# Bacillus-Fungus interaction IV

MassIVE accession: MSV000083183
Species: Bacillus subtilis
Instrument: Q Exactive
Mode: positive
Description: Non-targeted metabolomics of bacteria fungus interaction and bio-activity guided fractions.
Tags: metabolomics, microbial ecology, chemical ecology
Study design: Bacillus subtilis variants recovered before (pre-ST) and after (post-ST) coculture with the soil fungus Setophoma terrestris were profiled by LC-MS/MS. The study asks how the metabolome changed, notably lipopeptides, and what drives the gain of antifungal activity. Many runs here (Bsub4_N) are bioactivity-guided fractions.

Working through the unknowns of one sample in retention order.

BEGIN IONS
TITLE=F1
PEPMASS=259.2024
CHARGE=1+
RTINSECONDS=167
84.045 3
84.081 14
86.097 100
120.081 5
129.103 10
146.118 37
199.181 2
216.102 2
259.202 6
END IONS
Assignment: [M+H]+ of C13H26N2O3; a weak lead is Leu-leu-ome, COC(=O)C(CC(C)C)NC(=O)C(N)CC(C)C or something close to it. Likely class: Carboxylic acids and derivatives.
Peaks: 259.202: C13H27N2O3+ (precursor); 146.118: C7H16NO2+ loss of C6H11NO; 129.103: C6H13N2O+ loss of C7H14O2; 120.081: C8H10N+ loss of C5H17NO3; 86.097: C5H12N+ loss of C8H15NO3; 84.081: C5H10N+ loss of C8H17NO3
Candidates for C13H26N2O3 [M+H]+, with the chance of each: Leu-leu-ome, COC(=O)C(CC(C)C)NC(=O)C(N)CC(C)C: 51%; not listed: 49%

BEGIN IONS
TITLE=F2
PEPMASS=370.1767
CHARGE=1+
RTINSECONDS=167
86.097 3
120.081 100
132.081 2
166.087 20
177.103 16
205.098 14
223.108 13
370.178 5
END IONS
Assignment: [M+H]+ of C20H23N3O4; probably Phe-Gly-Phe, NC(Cc1ccccc1)C(=O)NCC(=O)NC(Cc1ccccc1)C(=O)O or a near isomer.
Peaks: 370.178: C20H24N3O4+ (precursor); 223.108: C11H15N2O3+ loss of C9H9NO; 205.098: C11H13N2O2+ loss of C9H11NO2; 177.103: C10H13N2O+ loss of C10H11NO3; 166.087: C9H12NO2+; 120.081: C8H10N+
Candidates for C20H23N3O4 [M+H]+, with the chance of each: Phe-Gly-Phe, NC(Cc1ccccc1)C(=O)NCC(=O)NC(Cc1ccccc1)C(=O)O: 77%; not listed: 23%

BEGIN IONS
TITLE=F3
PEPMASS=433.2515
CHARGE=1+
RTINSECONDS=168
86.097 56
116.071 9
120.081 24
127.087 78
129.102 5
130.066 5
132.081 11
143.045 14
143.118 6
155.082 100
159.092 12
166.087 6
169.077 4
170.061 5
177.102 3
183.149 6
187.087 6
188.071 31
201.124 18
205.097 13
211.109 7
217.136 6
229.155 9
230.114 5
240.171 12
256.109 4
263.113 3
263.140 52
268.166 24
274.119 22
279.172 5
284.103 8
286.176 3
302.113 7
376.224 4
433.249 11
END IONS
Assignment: Fragments with one fitting formula: 159.092 C10H11N2+, 155.082 C7H11N2O2+, 143.118 C7H15N2O+, 143.045 C5H7N2O3+, 132.081 C9H10N+, 130.066 C9H8N+, 127.087 C6H11N2O+, 120.081 C8H10N+, 116.071 C5H10NO2+, 86.097 C5H12N+.

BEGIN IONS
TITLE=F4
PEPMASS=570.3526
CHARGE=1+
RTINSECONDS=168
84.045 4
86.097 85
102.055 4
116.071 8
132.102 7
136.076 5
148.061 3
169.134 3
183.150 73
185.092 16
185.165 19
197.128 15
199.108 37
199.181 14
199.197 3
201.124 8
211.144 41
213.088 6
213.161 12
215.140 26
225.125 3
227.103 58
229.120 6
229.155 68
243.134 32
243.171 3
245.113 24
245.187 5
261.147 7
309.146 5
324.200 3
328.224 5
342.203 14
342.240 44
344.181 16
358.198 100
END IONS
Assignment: Ion formula probably C27H48N5O8+.
Peaks: 358.198: C16H28N3O6+; 344.181: C15H26N3O6+; 342.240: C17H32N3O4+; 342.203: C16H28N3O5+; 328.224: C16H30N3O4+; 309.146: C15H21N2O5+; 245.187: C12H25N2O3+; 245.113: C10H17N2O5+; 243.134: C11H19N2O4+; 229.155: C11H21N2O3+; 229.120: C10H17N2O4+; 227.103: C10H15N2O4+; 215.140: C10H19N2O3+; 213.161: C11H21N2O2+; 213.088: C9H13N2O4+; 211.144: C11H19N2O2+; 201.124: C9H17N2O3+; 199.181: C11H23N2O+; 199.108: C9H15N2O3+; 197.128: C10H17N2O2+; 185.165: C10H21N2O+; 185.092: C8H13N2O3+; 183.150: C10H19N2O+; 136.076: C8H10NO+; 132.102: C6H14NO2+; 116.071: C5H10NO2+; 86.097: C5H12N+; 84.045: C4H6NO+

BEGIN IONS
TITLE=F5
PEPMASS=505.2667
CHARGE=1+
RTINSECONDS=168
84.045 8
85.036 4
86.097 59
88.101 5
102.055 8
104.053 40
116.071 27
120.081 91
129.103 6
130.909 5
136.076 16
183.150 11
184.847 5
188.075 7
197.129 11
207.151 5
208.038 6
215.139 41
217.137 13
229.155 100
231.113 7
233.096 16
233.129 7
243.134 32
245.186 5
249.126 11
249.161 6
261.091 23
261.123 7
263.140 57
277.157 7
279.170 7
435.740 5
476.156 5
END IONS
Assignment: Ion formula probably C25H37N4O7+.
Peaks: 279.170: C15H23N2O3+; 263.140: C14H19N2O3+; 261.123: C14H17N2O3+; 261.091: C18H13O2+; 249.161: C14H21N2O2+; 249.126: C16H15N3+•; 245.186: C12H25N2O3+; 243.134: C11H19N2O4+; 233.129: C13H17N2O2+; 233.096: C17H13O+; 231.113: C13H15N2O2+; 229.155: C11H21N2O3+; 215.139: C10H19N2O3+; 197.129: C10H17N2O2+; 183.150: C10H19N2O+; 136.076: C8H10NO+; 129.103: C6H13N2O+; 120.081: C8H10N+; 116.071: C5H10NO2+; 102.055: C4H8NO2+; 86.097: C5H12N+; 84.045: C4H6NO+

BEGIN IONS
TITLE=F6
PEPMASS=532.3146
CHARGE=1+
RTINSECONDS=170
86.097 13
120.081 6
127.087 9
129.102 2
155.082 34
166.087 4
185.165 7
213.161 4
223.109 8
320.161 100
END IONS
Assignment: C27H42N5O6+; most likely C27H41N5O6 as [M+H]+. No structure assigned. Likely class: Polypeptides.
Peaks: 320.161: C16H22N3O4+; 223.109: C11H15N2O3+; 185.165: C10H21N2O+; 155.082: C7H11N2O2+; 127.087: C6H11N2O+; 120.081: C8H10N+; 86.097: C5H12N+

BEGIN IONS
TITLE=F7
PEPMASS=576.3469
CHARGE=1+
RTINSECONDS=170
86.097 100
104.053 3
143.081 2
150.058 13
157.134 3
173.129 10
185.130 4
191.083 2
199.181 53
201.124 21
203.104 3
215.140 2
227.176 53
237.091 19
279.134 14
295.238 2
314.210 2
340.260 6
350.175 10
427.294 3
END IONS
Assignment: C26H50N5O7S+; most likely C26H49N5O7S as [M+H]+. No structure assigned.
Peaks: 350.175: C14H28N3O5S+; 340.260: C18H34N3O3+; 279.134: C14H19N2O4+; 227.176: C12H23N2O2+; 201.124: C9H17N2O3+; 199.181: C11H23N2O+; 173.129: C8H17N2O2+; 150.058: C5H12NO2S+; 86.097: C5H12N+

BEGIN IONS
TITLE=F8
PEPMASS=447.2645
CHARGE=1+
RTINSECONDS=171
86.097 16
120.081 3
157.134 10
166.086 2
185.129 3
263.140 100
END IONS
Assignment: Candidate ion formulas, none certain: C28H35N2O3+ (91% of fragment height). The first would be C28H34N2O3 as [M+H]+. Assuming C28H35N2O3+: main product ions: 263.140 C14H19N2O3+, 157.134 C8H17N2O+, 86.097 C5H12N+.

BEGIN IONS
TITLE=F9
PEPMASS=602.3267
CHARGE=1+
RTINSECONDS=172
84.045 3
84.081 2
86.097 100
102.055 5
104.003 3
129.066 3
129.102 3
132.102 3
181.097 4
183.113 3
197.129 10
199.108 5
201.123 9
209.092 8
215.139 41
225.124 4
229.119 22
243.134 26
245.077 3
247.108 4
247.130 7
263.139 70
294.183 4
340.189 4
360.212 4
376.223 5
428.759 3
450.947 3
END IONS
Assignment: Fragments with one fitting formula: 102.055 C4H8NO2+, 86.097 C5H12N+.

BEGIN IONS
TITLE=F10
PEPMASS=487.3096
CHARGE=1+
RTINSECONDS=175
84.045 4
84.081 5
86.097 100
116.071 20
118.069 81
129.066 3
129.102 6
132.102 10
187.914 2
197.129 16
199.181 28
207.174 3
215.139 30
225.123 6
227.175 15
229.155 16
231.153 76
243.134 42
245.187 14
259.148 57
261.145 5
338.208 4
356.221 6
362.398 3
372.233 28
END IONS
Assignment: Fragments with one fitting formula: 132.102 C6H14NO2+, 116.071 C5H10NO2+, 86.097 C5H12N+, 84.081 C5H10N+.

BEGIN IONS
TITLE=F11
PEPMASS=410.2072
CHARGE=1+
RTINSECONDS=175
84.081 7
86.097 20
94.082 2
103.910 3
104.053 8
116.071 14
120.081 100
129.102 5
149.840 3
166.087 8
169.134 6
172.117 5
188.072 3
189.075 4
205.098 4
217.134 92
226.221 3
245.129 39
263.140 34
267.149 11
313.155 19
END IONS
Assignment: [M+H]+ of C23H27N3O4; a weak lead is Pro-Phe-Phe, O=C(O)C(Cc1ccccc1)NC(=O)C(Cc1ccccc1)NC(=O)C1CCCN1 or something close to it. Likely class: Carboxylic acids and derivatives.
Peaks: 313.155: C18H21N2O3+ loss of C5H7NO; 267.149: C17H19N2O+ loss of C6H9NO3; 263.140: C14H19N2O3+ loss of C9H9NO; 245.129: C14H17N2O2+ loss of C9H11NO2; 217.134: C13H17N2O+ loss of C10H11NO3; 169.134: C9H17N2O+; 166.087: C9H12NO2+; 129.102: C6H13N2O+; 120.081: C8H10N+; 116.071: C5H10NO2+; 86.097: C5H12N+; 84.081: C5H10N+
Candidates for C23H27N3O4 [M+H]+, with the chance of each: Pro-Phe-Phe, O=C(O)C(Cc1ccccc1)NC(=O)C(Cc1ccccc1)NC(=O)C1CCCN1: 66%; not listed: 34%

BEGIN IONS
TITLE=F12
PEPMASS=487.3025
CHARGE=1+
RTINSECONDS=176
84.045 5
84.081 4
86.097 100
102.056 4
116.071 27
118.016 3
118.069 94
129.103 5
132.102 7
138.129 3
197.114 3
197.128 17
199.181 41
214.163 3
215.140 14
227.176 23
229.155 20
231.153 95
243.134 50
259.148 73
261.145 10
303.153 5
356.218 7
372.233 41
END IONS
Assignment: Fragments with one fitting formula: 129.103 C6H13N2O+, 116.071 C5H10NO2+, 86.097 C5H12N+, 84.045 C4H6NO+.

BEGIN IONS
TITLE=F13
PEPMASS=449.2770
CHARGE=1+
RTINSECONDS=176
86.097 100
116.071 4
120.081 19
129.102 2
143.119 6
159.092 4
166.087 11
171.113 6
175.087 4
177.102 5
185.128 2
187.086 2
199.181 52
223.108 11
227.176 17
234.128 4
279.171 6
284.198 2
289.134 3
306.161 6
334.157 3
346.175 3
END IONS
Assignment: [M+H]+ of C23H36N4O5; a weak lead is CC(C)CC(N)C(=O)NC(CC(C)C)C(=O)NCC(=O)NC(Cc1ccccc1)C(=O)O or something close to it. Likely class: Polypeptides.
Peaks: 279.171: C15H23N2O3+ loss of C8H14N2O2; 227.176: C12H23N2O2+; 223.108: C11H15N2O3+; 199.181: C11H23N2O+; 177.102: C10H13N2O+; 171.113: C8H15N2O2+; 166.087: C9H12NO2+; 159.092: C10H11N2+; 143.119: C7H15N2O+; 120.081: C8H10N+; 116.071: C5H10NO2+; 86.097: C5H12N+

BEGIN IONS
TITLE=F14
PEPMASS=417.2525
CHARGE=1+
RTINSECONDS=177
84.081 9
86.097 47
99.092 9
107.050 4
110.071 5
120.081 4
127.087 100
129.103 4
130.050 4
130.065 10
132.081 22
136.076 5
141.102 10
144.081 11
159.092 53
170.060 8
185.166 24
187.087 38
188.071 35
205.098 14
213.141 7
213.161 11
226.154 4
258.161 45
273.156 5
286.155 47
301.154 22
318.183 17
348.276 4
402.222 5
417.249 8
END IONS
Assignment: [M+H]+ of C22H32N4O4; a weak lead is CC(C)CC(NC(=O)C(N)C(C)C)C(=O)NC(Cc1c[nH]c2ccccc12)C(=O)O or something close to it. Likely class: Polypeptides.
Peaks: 417.249: C22H33N4O4+ (precursor); 318.183: C17H24N3O3+ loss of C5H9NO; 301.154: C17H21N2O3+ loss of C5H12N2O; 286.155: C16H20N3O2+ loss of C6H13NO2; 273.156: C11H21N4O4+ loss of C11H12; 258.161: C15H20N3O+ loss of C7H13NO3; 213.161: C11H21N2O2+; 205.098: C11H13N2O2+; 188.071: C11H10NO2+; 187.087: C11H11N2O+; 185.166: C10H21N2O+; 170.060: C11H8NO+; 159.092: C10H11N2+; 144.081: C10H10N+; 141.102: C7H13N2O+; 136.076: C8H10NO+; 132.081: C9H10N+; 130.065: C9H8N+; 130.050: C5H8NO3+; 129.103: C6H13N2O+; 127.087: C6H11N2O+; 120.081: C8H10N+; 110.071: C5H8N3+; 99.092: C5H11N2+; 86.097: C5H12N+; 84.081: C5H10N+

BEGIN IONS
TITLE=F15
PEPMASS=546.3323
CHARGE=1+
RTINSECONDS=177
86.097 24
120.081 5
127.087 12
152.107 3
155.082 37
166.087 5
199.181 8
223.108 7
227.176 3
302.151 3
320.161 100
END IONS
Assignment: Ion formula probably C25H46N5O8+. What was isolated is the M+2 isotope of that ion.

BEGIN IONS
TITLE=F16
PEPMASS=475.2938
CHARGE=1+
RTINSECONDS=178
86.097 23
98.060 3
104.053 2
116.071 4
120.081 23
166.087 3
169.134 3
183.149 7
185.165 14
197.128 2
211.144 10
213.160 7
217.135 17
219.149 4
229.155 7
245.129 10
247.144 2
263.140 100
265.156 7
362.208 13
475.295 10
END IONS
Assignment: Ion formula probably C25H39N4O5+.
Peaks: 475.295: C25H39N4O5+ (precursor); 362.208: C19H28N3O4+ loss of C6H11NO; 265.156: C14H21N2O3+; 263.140: C14H19N2O3+; 245.129: C14H17N2O2+; 229.155: C11H21N2O3+; 219.149: C13H19N2O+; 217.135: C13H17N2O+; 213.160: C11H21N2O2+; 211.144: C11H19N2O2+; 185.165: C10H21N2O+; 183.149: C10H19N2O+; 120.081: C8H10N+; 116.071: C5H10NO2+; 86.097: C5H12N+
